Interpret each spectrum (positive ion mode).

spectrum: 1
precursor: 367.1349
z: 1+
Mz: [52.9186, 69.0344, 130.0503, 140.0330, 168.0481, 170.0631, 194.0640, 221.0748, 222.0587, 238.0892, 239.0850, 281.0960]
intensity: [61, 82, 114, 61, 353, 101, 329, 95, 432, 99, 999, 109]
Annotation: No confident match or formula. tR 1581 s.

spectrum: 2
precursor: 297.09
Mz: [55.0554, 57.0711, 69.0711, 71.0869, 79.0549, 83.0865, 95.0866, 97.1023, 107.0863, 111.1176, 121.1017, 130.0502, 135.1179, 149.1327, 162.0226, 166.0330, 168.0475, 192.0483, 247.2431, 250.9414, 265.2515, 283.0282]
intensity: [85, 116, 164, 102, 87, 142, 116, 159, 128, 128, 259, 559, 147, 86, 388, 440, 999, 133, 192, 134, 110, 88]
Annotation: Small ions: 135.1179 C10H15+, 121.1017 C9H13+, 111.1176 C8H15+, 107.0863 C8H11+, 97.1023 C7H13+, 95.0866 C7H11+, 83.0865 C6H11+, 79.0549 C6H7+, 71.0869 C5H11+, 69.0711 C5H9+, 57.0711 C4H9+, 55.0554 C4H7+. tR 1376 s.

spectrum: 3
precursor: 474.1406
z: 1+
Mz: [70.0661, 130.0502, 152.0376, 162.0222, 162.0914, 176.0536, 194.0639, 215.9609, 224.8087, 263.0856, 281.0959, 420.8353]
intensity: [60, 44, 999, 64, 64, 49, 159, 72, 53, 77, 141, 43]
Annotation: Small ions: 70.0661 C4H8N+. tR 1391 s.

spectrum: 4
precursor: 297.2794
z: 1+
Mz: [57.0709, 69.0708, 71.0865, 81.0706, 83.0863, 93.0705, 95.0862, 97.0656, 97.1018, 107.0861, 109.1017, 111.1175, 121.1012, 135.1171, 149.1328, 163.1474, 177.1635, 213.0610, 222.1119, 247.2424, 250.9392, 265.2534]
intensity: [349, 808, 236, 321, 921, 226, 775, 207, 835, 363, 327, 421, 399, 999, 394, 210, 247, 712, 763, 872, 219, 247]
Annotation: Small ions: 111.1175 C8H15+, 109.1017 C8H13+, 97.1018 C7H13+, 95.0862 C7H11+, 93.0705 C7H9+, 83.0863 C6H11+, 81.0706 C6H9+, 71.0865 C5H11+, 69.0708 C5H9+, 57.0709 C4H9+. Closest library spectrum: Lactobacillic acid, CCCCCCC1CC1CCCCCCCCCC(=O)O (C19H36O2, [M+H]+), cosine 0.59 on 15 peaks; too weak to name it. tR 1433 s.

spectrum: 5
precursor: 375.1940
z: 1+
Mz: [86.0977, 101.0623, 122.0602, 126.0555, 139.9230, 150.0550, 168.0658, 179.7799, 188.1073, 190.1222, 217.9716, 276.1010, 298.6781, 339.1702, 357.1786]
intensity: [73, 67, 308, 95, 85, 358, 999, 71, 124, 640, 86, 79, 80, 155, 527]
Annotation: Small ions: 86.0977 C5H12N+. tR 1502 s.

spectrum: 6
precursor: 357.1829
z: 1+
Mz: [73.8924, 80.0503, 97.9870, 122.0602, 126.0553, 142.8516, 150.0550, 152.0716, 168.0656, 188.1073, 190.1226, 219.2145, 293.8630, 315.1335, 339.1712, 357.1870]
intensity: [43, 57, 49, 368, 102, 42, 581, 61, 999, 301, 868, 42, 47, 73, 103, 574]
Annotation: Small ions: 80.0503 C5H6N+. tR 1498 s.

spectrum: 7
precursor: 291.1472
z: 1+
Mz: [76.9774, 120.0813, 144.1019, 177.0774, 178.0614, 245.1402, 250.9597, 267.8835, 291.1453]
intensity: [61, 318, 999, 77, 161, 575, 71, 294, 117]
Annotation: Small ions: 120.0813 C8H10N+. Commonly read as 120.0813 (phenylalanine immonium), though other structures fit. tR 1589 s.

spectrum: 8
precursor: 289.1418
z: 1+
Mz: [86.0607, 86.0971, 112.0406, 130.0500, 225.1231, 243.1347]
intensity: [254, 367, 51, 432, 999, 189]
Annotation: Small ions: 112.0406 C5H6NO2+, 86.0971 C5H12N+, 86.0607 C4H8NO+. Commonly read as 86.0971 (leucine or isoleucine immonium), though other structures fit. tR 1464 s.

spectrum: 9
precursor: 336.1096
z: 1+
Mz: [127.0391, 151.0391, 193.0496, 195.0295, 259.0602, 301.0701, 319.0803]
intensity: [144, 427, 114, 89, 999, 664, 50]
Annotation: No confident match or formula. tR 1383 s.

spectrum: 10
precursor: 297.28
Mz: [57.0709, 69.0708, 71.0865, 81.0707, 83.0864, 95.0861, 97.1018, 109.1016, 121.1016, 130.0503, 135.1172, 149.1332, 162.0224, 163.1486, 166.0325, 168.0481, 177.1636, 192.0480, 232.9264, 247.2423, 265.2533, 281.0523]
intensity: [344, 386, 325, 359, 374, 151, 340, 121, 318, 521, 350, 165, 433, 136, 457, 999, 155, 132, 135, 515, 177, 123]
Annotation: Small ions: 109.1016 C8H13+, 97.1018 C7H13+, 95.0861 C7H11+, 83.0864 C6H11+, 81.0707 C6H9+, 71.0865 C5H11+, 69.0708 C5H9+, 57.0709 C4H9+. tR 1375 s.

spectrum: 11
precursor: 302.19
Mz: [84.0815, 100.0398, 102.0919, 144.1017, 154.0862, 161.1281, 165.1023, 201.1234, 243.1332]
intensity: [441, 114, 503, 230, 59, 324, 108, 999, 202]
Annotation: Small ions: 100.0398 C4H6NO2+, 84.0815 C5H10N+. Commonly read as 84.0815 (lysine or pipecolate immonium), though other structures fit. tR 1536 s.

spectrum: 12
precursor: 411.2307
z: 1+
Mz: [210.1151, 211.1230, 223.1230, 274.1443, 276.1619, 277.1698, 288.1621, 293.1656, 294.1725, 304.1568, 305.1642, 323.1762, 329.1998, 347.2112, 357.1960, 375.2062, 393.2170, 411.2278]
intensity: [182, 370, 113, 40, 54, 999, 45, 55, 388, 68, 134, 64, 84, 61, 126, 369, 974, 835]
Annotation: No annotation. tR 1496 s.

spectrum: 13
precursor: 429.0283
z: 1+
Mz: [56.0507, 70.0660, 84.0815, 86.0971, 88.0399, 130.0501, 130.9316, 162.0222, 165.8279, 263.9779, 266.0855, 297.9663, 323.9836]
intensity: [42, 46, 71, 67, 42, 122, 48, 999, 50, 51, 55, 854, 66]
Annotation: Small ions: 86.0971 C5H12N+, 84.0815 C5H10N+. tR 1452 s.

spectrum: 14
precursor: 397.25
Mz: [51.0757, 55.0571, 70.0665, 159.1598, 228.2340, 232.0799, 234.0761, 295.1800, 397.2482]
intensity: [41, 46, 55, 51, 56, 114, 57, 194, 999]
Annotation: Small ions: 159.1598 C7H19N4+, 70.0665 C4H8N+. Commonly read as 70.0665 (proline immonium), though other structures fit. tR 1590 s.

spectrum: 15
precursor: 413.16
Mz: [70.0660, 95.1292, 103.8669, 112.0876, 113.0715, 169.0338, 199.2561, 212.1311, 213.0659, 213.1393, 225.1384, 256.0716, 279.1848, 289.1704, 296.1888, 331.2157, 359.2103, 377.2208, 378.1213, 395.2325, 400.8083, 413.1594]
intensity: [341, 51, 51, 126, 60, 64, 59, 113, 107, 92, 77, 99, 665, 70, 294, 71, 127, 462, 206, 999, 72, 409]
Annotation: Small ions: 113.0715 C5H9N2O+, 70.0660 C4H8N+. Commonly read as 70.0660 (proline immonium), though other structures fit. tR 1579 s.

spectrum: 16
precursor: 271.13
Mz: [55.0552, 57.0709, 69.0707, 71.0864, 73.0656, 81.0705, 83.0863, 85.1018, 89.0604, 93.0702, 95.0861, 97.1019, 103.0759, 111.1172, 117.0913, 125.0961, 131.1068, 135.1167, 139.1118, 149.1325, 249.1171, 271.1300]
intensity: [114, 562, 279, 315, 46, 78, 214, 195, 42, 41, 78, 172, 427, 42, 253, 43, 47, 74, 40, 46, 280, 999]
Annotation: Small ions: 111.1172 C8H15+, 97.1019 C7H13+, 95.0861 C7H11+, 93.0702 C7H9+, 89.0604 C4H9O2+, 85.1018 C6H13+, 83.0863 C6H11+, 81.0705 C6H9+, 71.0864 C5H11+, 69.0707 C5H9+, 57.0709 C4H9+, 55.0552 C4H7+. tR 1438 s.

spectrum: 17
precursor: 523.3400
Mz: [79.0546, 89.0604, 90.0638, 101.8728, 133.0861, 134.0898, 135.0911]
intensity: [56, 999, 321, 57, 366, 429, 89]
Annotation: Small ions: 89.0604 C4H9O2+, 79.0546 C6H7+. Commonly read as 89.0604 (polyethylene glycol unit), though other structures fit. tR 1439 s.

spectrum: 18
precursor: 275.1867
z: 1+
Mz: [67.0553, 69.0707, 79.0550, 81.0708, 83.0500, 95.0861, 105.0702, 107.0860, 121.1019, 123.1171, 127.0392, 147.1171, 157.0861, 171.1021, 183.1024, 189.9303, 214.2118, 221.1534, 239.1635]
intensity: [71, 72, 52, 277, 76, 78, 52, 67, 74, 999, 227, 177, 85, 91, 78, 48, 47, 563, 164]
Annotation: Small ions: 95.0861 C7H11+, 81.0708 C6H9+, 69.0707 C5H9+, 67.0553 C5H7+. tR 1383 s.

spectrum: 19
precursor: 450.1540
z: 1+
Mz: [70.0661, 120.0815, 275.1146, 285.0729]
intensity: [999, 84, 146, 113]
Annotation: Small ions: 120.0815 C8H10N+, 70.0661 C4H8N+. Commonly read as 70.0661 (proline immonium), though other structures fit. tR 1487 s.

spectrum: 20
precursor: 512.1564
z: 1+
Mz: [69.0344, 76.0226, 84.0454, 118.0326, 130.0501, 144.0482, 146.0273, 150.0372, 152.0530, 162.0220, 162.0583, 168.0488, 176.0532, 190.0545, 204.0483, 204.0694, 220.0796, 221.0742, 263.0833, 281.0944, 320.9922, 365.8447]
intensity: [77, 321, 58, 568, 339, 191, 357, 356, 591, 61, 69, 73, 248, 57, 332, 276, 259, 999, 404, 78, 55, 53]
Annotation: Small ions: 84.0454 C4H6NO+. tR 1588 s.

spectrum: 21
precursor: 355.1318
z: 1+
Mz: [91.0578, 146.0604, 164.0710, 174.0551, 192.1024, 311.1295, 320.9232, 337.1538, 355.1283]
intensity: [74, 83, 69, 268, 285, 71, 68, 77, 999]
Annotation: Unknown. tR 1367 s.

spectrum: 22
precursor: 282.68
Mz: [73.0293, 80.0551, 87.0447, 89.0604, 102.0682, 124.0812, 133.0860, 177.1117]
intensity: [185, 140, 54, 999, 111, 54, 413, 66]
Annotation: Small ions: 73.0293 C3H5O2+. tR 1551 s.

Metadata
Sample origin: Streptomyces coelicolor
Acquired on: Diones UltiMate 3000
Preparation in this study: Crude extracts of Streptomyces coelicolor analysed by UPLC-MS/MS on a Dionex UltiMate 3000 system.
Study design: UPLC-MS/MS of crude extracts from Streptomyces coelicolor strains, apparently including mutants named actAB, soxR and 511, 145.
Title: Streptomyces data August 2019
Repository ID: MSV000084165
